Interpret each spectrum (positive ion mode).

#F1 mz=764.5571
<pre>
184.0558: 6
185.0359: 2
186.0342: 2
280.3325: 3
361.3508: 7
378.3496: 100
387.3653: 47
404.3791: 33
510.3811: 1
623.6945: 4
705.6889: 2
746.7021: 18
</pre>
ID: A weak lead: PC 36:4, C44H80NO8P, [M+H-H2O]+. This scan alone may not settle the call. Eluted at 57.1 min.

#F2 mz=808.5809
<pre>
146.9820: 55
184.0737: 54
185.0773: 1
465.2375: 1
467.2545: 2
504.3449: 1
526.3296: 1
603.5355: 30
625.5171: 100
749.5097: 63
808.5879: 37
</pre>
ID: Peaks explained: 749.5097 C41H75NaO8P+, 146.9820 C2H5NaO4P+. Best ion formula, uncertain: C44H84NNaO8P+. Eluted at 57.2 min.

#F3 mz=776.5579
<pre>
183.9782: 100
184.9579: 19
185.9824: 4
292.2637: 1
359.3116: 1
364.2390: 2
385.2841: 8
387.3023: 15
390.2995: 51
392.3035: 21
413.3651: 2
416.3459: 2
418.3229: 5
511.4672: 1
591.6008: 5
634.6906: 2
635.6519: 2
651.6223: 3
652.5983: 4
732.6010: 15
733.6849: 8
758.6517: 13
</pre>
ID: Best ion formula, uncertain: C45H79NO7P+. This scan alone may not settle the call. Eluted at 57.2 min.

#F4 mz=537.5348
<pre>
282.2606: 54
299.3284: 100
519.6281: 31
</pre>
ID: Best ion formula, uncertain: C34H69N2O2+. This scan alone may not settle the call. Eluted at 57.3 min.

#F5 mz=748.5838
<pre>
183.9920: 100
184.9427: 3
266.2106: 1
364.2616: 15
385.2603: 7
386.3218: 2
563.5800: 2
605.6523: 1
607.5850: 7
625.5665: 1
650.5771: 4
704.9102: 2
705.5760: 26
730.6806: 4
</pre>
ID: Best ion formula, uncertain: C41H83NO8P+. This scan alone may not settle the call. Eluted at 57.3 min.

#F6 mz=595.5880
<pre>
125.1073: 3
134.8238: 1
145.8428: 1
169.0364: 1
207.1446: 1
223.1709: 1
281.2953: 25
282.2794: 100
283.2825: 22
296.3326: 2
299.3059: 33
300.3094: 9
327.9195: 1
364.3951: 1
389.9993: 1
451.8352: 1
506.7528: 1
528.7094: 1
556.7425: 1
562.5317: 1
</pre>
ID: Candidate ion formulas, none certain: C36H75N4O2+ 0.20. Eluted at 57.3 min.

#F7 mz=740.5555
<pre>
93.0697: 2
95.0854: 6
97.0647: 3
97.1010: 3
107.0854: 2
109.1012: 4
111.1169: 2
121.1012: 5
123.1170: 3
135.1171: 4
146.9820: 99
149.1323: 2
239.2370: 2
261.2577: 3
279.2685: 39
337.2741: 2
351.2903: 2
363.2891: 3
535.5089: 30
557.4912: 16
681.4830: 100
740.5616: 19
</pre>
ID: Ion C40H80NNaO7P+, likely [M+Na]+ of C40H80NO7P; structure open. Likely class: Glycerophospholipids. Eluted at 57.3 min.

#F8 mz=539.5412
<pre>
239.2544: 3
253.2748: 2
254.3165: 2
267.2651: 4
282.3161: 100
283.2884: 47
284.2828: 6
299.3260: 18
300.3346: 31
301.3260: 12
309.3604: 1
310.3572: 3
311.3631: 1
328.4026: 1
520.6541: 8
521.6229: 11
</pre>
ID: Ion C34H69N2O2+, likely [M+H]+ of C34H68N2O2; structure open. What was isolated is the M+2 isotope of that ion. Eluted at 57.4 min.

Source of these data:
Sample origin: Homo sapiens
Instrument: LTQ Orbitrap Velos
Material: Calu-3 2B4 cells
Time: 18 hours
Method: lipidomics, positive mode
Treatment: icMERS-CoV infection
Title: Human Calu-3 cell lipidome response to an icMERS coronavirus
